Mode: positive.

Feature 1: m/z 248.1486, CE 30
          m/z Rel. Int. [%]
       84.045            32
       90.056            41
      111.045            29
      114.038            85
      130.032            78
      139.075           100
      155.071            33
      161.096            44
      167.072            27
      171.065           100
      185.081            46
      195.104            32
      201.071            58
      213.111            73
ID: Best ion formula, uncertain: C11H22NO5+. This scan alone may not settle the call. RT 364 s.

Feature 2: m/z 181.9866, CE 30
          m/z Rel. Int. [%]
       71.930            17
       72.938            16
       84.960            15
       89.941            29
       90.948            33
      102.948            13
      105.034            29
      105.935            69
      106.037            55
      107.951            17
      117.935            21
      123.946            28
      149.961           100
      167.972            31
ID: Likely inorganic or metal-containing ion. RT 363 s.

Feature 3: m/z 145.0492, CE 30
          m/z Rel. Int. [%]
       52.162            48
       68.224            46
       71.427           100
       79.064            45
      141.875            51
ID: The ion is C6H9O4+. This scan alone may not settle the call. Some main peaks are unassigned, so the spectrum may be mixed. RT 365 s.

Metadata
Sample origin: Homo sapiens
Instrument: Agilent 6545 QTOF
Preparation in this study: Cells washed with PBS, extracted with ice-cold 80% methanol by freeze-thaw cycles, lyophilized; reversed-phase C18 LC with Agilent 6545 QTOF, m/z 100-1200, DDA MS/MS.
Genotype: control (empty vector)
Material: breast cancer cells
Strain: MDA-MB-231
Extract: 80% methanol
Sample: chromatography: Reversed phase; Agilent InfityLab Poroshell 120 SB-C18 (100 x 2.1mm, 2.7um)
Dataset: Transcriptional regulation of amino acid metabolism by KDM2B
